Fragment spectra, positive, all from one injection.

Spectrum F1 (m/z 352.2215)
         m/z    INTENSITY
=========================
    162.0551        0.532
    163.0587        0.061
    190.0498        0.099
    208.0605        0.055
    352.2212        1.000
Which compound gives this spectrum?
Ion formula probably C20H31O5+. The selected precursor is its M+1 isotope peak. Eluted at 168 s.

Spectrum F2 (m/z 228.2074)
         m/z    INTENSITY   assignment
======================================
    156.1385        1.000 C9H18NO+ loss of C3H8N2
    157.1418        0.118
    183.1494        0.882 C10H19N2O+ loss of C2H7N
    184.1526        0.113
Best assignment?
Ion formula probably C12H26N3O+. Eluted at 173 s.

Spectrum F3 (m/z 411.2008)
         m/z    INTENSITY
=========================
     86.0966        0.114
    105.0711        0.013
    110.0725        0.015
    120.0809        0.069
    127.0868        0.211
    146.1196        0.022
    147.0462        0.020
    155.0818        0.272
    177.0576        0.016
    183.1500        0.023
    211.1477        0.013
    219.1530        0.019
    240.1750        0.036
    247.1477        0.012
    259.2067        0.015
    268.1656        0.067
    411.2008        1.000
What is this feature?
Low-mass fragments fit 155.0818 C7H11N2O2+, 120.0809 C8H10N+, 86.0966 C5H12N+. No confident formula. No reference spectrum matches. Eluted at 170 s.

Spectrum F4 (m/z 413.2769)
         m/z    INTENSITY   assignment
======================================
     86.0966        0.401    C5H12N+
    109.0298        0.056
    120.0823        0.056
    127.0867        0.877  C6H11N2O+
    128.0917        0.066
    145.0303        0.047
    146.1177        0.131  C7H16NO2+
    147.0443        0.072    C9H7O2+
    155.0816        1.000 C7H11N2O2+
    156.0873        0.071
    177.0549        0.107   C10H9O3+
    183.1521        0.061
    240.1709        0.101 C12H22N3O2+
    243.1737        0.052   C17H23O+
    259.2062        0.057   C18H27O+
    268.1651        0.226 C13H22N3O3+
    413.2735        0.082 C20H37N4O5+ (precursor)
What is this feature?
Ion formula probably C20H37N4O5+. Eluted at 172 s.

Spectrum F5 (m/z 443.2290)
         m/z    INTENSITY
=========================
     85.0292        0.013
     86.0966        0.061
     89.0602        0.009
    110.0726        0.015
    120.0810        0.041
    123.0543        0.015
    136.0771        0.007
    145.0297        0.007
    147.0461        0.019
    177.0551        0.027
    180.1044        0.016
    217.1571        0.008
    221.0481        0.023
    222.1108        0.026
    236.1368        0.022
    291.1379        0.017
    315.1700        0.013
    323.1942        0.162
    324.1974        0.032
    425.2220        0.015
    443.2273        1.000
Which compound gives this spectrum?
Low-mass fragments fit 120.0810 C8H10N+, 89.0602 C4H9O2+, 86.0966 C5H12N+, 85.0292 C4H5O2+. No confident formula. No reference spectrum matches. Eluted at 173 s.

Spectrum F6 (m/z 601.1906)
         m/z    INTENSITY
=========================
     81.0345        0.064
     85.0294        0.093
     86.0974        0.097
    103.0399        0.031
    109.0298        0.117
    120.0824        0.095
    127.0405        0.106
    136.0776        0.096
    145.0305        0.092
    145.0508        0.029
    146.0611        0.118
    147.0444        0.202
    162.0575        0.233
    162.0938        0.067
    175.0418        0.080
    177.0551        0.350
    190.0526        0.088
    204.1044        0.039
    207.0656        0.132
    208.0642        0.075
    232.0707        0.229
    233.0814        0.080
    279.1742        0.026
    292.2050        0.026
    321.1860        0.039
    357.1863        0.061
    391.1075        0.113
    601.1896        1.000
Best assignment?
Low-mass fragments fit 103.0399 C4H7O3+, 86.0974 C5H12N+, 85.0294 C4H5O2+. No confident formula. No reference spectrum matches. Eluted at 170 s.

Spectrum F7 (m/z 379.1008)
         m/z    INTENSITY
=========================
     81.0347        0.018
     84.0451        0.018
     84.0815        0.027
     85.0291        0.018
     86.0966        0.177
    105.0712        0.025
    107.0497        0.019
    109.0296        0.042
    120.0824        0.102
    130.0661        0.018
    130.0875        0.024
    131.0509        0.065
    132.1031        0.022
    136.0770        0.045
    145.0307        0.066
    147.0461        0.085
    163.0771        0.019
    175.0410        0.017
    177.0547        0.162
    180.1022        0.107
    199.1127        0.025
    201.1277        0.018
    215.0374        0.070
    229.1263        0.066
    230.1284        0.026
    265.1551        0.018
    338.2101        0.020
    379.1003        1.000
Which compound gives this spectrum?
Low-mass fragments fit 130.0661 C9H8N+, 107.0497 C7H7O+, 86.0966 C5H12N+, 85.0291 C4H5O2+, 84.0815 C5H10N+, 84.0451 C4H6NO+. No confident formula. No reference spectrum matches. Eluted at 167 s.

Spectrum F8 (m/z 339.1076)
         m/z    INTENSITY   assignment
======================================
     81.0338        0.069     C5H5O+
     86.0965        0.048
    109.0285        0.045    C6H5O2+
    145.0286        0.315    C9H5O2+
    177.0549        1.000   C10H9O3+
    178.0583        0.137
    181.0977        0.048
    197.1287        0.051
    243.1336        0.085
    321.0968        0.101 C16H17O7+ loss of H2O
    323.1600        0.090
Annotation?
Ion formula probably C16H19O8+. This scan alone may not settle the call. Eluted at 169 s.

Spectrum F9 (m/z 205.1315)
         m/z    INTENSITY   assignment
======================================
    119.0494        0.081
    147.0443        0.083
    166.0501        0.112
    175.0393        0.105
    178.1204        0.688 C9H17NNaO+ loss of HCN
    179.1239        0.088
    205.1314        1.000 C10H18N2NaO+ (precursor)
What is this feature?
Ion formula probably C10H18N2NaO+. Eluted at 172 s.

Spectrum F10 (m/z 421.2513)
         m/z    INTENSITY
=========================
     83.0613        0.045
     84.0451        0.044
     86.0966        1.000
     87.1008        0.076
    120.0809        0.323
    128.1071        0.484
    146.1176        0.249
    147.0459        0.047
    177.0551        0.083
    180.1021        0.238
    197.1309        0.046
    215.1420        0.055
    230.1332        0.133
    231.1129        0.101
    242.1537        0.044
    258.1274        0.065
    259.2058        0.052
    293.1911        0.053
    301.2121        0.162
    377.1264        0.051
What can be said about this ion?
Low-mass fragments fit 120.0809 C8H10N+, 86.0966 C5H12N+. No confident formula. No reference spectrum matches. Eluted at 174 s.

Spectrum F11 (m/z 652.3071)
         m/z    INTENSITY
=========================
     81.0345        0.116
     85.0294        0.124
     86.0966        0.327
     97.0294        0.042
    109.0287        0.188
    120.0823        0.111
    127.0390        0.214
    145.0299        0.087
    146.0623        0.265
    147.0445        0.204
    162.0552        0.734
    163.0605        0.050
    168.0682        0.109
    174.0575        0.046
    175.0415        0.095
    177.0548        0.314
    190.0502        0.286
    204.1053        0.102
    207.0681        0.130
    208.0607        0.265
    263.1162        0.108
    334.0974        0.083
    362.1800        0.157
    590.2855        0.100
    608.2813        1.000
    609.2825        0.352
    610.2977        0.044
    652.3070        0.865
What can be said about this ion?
Low-mass fragments fit 109.0287 C6H5O2+, 86.0966 C5H12N+, 85.0294 C4H5O2+, 81.0345 C5H5O+. No confident formula. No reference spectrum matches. Eluted at 174 s.

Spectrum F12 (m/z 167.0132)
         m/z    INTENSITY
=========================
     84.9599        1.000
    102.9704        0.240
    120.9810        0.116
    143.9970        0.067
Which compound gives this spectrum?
Likely inorganic or metal-containing ion. Eluted at 174 s.

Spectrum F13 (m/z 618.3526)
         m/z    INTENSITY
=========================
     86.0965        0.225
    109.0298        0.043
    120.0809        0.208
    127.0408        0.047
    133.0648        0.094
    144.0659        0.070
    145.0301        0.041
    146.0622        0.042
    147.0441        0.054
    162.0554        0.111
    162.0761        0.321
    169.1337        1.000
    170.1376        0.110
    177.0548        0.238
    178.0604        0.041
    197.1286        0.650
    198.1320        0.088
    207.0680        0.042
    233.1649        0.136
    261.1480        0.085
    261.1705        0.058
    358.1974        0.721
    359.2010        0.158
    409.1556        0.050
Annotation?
Low-mass fragments fit 144.0659 C6H10NO3+, 120.0809 C8H10N+, 86.0965 C5H12N+. No confident formula. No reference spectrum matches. Eluted at 169 s.

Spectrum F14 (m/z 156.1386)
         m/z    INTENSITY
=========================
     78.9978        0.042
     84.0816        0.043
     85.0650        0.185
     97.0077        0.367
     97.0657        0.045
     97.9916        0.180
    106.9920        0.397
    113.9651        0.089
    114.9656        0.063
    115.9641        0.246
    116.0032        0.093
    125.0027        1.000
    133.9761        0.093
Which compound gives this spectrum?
Ion formula probably C9H18NO+. May be an in-source fragment. Much of the strong signal is not assigned to this ion. Eluted at 173 s.

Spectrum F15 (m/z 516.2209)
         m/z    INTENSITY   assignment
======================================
     85.0292        0.031    C4H5O2+
     86.0966        0.097    C5H12N+
    145.0290        0.076    C9H5O2+
    146.0602        0.055    C9H8NO+
    147.0445        0.054    C9H7O2+
    162.0575        0.051
    177.0548        0.206   C10H9O3+
    178.0584        0.053
    207.0683        0.043
    217.0506        0.045   C12H9O4+
    232.0709        0.569 C11H13NaO4+•
    233.0759        0.093
    247.0945        0.165 C12H16NaO4+
    262.1055        0.060 C12H17NNaO4+
    276.1202        0.113 C13H19NNaO4+
    306.1310        0.219 C14H21NNaO5+
    307.1415        0.038
    516.2203        1.000 C25H35NNaO9+ (precursor)
Annotation?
[M+Na]+ of C25H35NO9, probably COc1cc(C(NCCO)C(CO)Oc2c(OC)cc(C=CCO)cc2OC)cc(OC)c1OC. Eluted at 169 s.
Ranked candidates for C25H35NO9 [M+Na]+: COc1cc(C(NCCO)C(CO)Oc2c(OC)cc(C=CCO)cc2OC)cc(OC)c1OC: 0.72 | none of these: 0.28

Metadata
Source: Zea mays with Bacillus subtilis
Acquired on: Q-Exactive
Preparation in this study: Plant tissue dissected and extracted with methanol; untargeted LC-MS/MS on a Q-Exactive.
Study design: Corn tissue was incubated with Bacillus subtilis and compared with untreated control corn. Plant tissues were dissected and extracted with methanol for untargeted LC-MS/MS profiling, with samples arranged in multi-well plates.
Extract: methanol
Treatment: Bacillus subtilis inoculation
Material: corn plant tissue
Title: Corn-Bacillus Interaction V
Repository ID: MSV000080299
